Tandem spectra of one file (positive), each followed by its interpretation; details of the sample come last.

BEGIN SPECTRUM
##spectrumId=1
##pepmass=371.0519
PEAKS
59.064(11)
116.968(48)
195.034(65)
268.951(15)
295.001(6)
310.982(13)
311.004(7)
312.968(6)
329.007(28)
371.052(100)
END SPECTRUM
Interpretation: Reads as metal adduct ion. A better scan would help confirm this. It comes off at 512 s.

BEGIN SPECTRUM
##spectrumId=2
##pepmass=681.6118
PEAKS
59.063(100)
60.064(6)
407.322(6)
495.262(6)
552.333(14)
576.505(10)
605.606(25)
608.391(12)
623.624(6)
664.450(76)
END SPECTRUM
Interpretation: Tentative composition C41H81N2O5+. A better scan would help confirm this. It comes off at 513 s.

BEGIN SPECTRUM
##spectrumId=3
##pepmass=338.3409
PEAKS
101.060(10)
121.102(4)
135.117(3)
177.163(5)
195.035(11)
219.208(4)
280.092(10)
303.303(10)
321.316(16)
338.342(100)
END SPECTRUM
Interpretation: Ion formula C22H44NO+; adduct and structure open. It comes off at 515 s.

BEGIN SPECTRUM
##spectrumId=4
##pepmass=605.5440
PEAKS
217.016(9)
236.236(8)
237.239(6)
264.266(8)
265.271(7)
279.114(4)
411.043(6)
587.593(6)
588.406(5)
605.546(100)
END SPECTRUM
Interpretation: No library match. No formula scored well. It comes off at 516 s.

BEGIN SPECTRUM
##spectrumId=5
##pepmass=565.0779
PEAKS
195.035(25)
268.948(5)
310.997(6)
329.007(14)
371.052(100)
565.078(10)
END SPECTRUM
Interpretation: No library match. Ranked ion formulas (unconfirmed): C16H27N2O16P2+ (score 0.11, explains 100%). It comes off at 518 s.

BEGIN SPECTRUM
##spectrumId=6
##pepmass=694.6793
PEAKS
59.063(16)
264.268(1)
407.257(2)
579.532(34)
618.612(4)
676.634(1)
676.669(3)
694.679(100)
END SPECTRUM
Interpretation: Reads as inorganic or metal-containing ion. It comes off at 523 s.

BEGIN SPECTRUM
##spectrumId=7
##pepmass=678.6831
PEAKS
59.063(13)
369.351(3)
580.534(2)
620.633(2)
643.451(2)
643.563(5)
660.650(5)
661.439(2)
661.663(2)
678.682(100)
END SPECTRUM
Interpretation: Reads as inorganic or metal-containing ion. A better scan would help confirm this. It comes off at 533 s.

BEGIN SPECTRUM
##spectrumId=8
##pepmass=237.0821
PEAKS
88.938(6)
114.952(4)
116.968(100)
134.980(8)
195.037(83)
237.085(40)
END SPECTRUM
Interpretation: Probably not a sample metabolite as such: calcium adduct ion, CaC8H21O3S+. It comes off at 535 s.

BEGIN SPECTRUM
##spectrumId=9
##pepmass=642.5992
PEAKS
341.306(30) = C21H41O3+
607.564(100) = C39H75O4+ loss of H2O + NH3
642.604(16) = C39H80NO5+ (precursor)
END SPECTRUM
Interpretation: Tentative composition C39H80NO5+. It comes off at 535 s.

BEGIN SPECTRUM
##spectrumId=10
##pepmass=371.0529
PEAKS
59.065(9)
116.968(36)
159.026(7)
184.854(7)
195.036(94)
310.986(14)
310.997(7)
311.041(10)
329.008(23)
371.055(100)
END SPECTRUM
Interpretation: Reads as metal adduct ion. It comes off at 537 s.

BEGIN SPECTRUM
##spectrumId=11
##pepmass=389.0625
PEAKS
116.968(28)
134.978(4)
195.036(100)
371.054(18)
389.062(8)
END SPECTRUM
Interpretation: The ion at 195.036 would be the monomer if this is a proton-bound dimer. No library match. No formula scored well. Losses from the precursor: H2O to 371.054. It comes off at 537 s.

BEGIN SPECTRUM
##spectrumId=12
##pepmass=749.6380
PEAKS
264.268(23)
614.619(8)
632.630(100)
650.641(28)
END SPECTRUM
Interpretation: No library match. Ranked ion formulas (unconfirmed): C45H85N2O6+ (score 0.11, explains 92%). It comes off at 539 s.

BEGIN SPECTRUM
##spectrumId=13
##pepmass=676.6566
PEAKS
264.268(11) = C18H34N+
290.285(12) = C20H36N+
292.299(13) = C20H38N+
640.635(12) = C44H82NO+ loss of 2 H2O
658.650(100) = C44H84NO2+ loss of H2O
676.652(36)
END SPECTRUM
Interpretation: A weak lead: Cer 44:2;O2, C44H85NO3, [M+H]+. It comes off at 540 s.

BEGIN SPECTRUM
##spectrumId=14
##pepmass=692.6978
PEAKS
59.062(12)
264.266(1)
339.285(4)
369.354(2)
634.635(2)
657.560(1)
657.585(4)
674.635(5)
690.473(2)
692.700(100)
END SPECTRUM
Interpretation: Tentative composition C44H90N3O2+. This ion alone may not settle the call. It comes off at 540 s.

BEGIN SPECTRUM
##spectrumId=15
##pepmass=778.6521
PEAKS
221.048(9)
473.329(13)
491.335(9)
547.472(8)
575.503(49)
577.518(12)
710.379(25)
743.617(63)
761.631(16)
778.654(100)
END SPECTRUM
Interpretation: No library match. No formula scored well. Losses from the precursor: NH3 to 761.631, H2O + NH3 to 743.617. It comes off at 543 s.

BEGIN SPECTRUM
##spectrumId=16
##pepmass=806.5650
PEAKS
184.073(13) = C5H15NO4P+
574.481(1) = C36H64NO4+
575.496(2)
577.510(1)
601.515(1)
603.522(1)
623.496(2)
747.496(3) = C43H72O8P+ loss of C3H9N
765.388(2)
806.564(100) = C46H81NO8P+ (precursor)
END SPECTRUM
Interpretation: C46H81NO8P+; most likely C46H80NO8P as [M+H]+. No structure assigned. It comes off at 545 s.

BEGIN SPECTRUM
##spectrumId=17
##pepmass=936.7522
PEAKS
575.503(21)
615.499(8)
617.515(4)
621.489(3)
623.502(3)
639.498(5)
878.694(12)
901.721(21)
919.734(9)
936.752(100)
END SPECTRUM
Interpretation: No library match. No formula scored well. Losses from the precursor: NH3 to 919.734, H2O + NH3 to 901.721. It comes off at 547 s.

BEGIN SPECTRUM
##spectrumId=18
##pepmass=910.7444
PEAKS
589.480(12) = C37H65O5+
599.505(3) = C39H67O4+
611.465(4) = C39H63O5+
613.479(6) = C39H65O5+
623.494(3)
637.484(3) = C41H65O5+
852.682(7)
875.710(3) = C57H95O6+ loss of H2O + NH3
893.709(11)
910.734(100)
END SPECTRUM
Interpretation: Ion formula C57H100NO7+; adduct and structure open. A better scan would help confirm this. It comes off at 549 s.

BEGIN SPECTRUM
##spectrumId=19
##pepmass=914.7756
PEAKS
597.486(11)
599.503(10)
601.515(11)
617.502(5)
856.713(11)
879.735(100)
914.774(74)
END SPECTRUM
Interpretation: Ion formula C57H104NO7+; adduct and structure open. It comes off at 550 s.

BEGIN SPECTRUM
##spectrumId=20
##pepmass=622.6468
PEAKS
237.082(2)
268.298(23) = C18H38N+
286.308(4) = C18H40NO+
354.370(9) = C23H48NO+
371.055(2)
604.633(30)
605.547(2)
605.581(5)
605.621(3) = C41H81O2+ loss of NH3
622.647(100) = C41H84NO2+ (precursor)
END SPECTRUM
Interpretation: C41H84NO2+; most likely C41H83NO2 as [M+H]+. No structure assigned. A better scan would help confirm this. It comes off at 553 s.
Ranked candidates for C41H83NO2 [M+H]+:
0.07 CCCCCCCCCCCCCCCCCCCCCCC(=O)NC(C)C(O)CCCCCCCCCCCCCCC (in silico)
0.04 CCCCCCCCCCCCCCCCCCCCCCC(=O)NC(CO)CCCCCCCCCCCCCCCC (in silico)
0.89 none of these

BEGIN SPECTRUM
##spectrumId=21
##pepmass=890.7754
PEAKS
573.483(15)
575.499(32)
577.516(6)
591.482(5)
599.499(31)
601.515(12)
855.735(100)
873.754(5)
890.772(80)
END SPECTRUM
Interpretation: Ion formula C55H104NO7+; adduct and structure open. It comes off at 554 s.

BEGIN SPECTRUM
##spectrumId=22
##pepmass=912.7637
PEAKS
575.502(9) = C37H67O4+
577.513(3)
599.501(11) = C39H67O4+
601.514(6) = C39H69O4+
613.477(9)
615.494(24) = C39H67O5+
617.514(5) = C39H69O5+
877.725(19) = C57H97O6+ loss of H2O + NH3
895.733(16) = C57H99O7+ loss of NH3
912.752(100)
END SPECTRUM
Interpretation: Tentative composition C57H102NO7+. It comes off at 554 s.

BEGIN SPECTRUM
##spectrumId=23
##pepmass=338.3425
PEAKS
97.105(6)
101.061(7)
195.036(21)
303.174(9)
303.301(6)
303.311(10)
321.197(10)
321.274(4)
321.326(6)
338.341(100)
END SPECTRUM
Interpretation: Ion formula C22H44NO+; adduct and structure open. A better scan would help confirm this. It comes off at 555 s.

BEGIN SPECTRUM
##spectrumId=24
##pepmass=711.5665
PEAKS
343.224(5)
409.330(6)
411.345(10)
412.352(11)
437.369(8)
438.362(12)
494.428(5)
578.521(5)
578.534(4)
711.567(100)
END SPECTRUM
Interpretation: Ion formula C47H76NaO3+; adduct and structure open. This ion alone may not settle the call. It comes off at 556 s.

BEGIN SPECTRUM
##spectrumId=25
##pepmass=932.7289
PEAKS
337.273(4) = C21H37O3+
597.485(1) = C39H65O4+
611.465(3) = C39H63O5+
613.481(3) = C39H65O5+
621.485(29) = C41H65O4+
623.499(25) = C41H67O4+
647.501(1) = C43H67O4+
897.717(2)
915.705(12) = C59H95O7+ loss of NH3
932.739(100) = C59H98NO7+ (precursor)
END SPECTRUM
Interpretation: Tentative composition C59H98NO7+. It comes off at 563 s.

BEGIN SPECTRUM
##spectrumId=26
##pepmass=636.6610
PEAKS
268.300(22) = C18H38N+
286.308(3)
368.389(9) = C24H50NO+
601.504(2)
618.652(31) = C42H84NO+ loss of H2O
636.664(100) = C42H86NO2+ (precursor)
END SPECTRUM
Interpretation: Tentatively N-[(2S,3R)-3-hydroxyoctadecan-2-yl]tetracosanamide, CCCCCCCCCCCCCCCCCCCCCCCC(=O)NC(C)C(O)CCCCCCCCCCCCCCC or a related isomer (C42H85NO2, [M+H]+). It comes off at 563 s.
Ranked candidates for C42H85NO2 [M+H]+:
0.53 N-[(2S,3R)-3-hydroxyoctadecan-2-yl]tetracosanamide, CCCCCCCCCCCCCCCCCCCCCCCC(=O)NC(C)C(O)CCCCCCCCCCCCCCC
0.05 N-(1-hydroxyoctadecan-2-yl)tetracosanamide, CCCCCCCCCCCCCCCCCCCCCCCC(=O)NC(CO)CCCCCCCCCCCCCCCC
0.42 none of these

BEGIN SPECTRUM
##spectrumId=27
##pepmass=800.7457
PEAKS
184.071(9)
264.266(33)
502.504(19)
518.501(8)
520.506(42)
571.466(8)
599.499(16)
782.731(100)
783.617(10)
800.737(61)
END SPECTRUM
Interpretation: Tentative composition C52H98NO4+. A better scan would help confirm this. It comes off at 572 s.

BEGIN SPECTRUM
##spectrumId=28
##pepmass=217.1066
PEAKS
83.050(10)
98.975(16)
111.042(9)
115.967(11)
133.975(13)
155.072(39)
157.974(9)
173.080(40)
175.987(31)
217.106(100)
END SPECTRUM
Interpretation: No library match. No formula scored well. It comes off at 574 s.

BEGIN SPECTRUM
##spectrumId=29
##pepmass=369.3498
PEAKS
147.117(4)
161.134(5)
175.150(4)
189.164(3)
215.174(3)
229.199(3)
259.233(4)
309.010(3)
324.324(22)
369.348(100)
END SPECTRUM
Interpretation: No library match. No formula scored well. Fragments with one fitting formula: 147.117 C11H15+. It comes off at 574 s.

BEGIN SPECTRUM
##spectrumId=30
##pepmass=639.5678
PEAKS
195.035(15)
237.086(9)
340.302(30)
342.315(10)
369.351(65) = C27H45+
383.328(100) = C27H43O+
510.184(53)
604.537(7)
622.295(35)
622.338(35)
END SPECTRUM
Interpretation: Tentative composition C43H75O3+. This ion alone may not settle the call. It comes off at 574 s.

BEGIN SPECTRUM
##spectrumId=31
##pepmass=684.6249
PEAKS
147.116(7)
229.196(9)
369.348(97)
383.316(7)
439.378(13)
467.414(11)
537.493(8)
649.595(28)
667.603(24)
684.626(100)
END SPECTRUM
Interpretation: Ion formula C45H82NO3+; adduct and structure open. It comes off at 574 s.

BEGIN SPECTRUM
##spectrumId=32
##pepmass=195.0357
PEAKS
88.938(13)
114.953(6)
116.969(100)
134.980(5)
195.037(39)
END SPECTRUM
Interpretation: Reads as inorganic or metal-containing ion. It comes off at 576 s.

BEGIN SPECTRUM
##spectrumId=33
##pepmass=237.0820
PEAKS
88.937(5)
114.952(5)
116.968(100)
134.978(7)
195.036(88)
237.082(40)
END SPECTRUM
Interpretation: Probably not a sample metabolite as such: calcium adduct ion, CaC8H21O3S+. It comes off at 576 s.

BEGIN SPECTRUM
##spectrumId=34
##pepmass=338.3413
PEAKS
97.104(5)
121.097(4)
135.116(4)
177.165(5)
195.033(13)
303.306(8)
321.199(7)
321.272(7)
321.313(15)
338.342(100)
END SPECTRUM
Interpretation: Tentative composition C22H44NO+. It comes off at 576 s.

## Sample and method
Species: Homo sapiens
Sample: clinical group: stopped therapy within 6 months due to arthralgia; time: baseline; method: positive mode; treatment: before aromatase inhibitor therapy; material: serum
Dataset: Metabolomics Workbench ST000695 - GNPS - Pilot metabolomics study of aromatase inhibitor associated arthralgias
Repository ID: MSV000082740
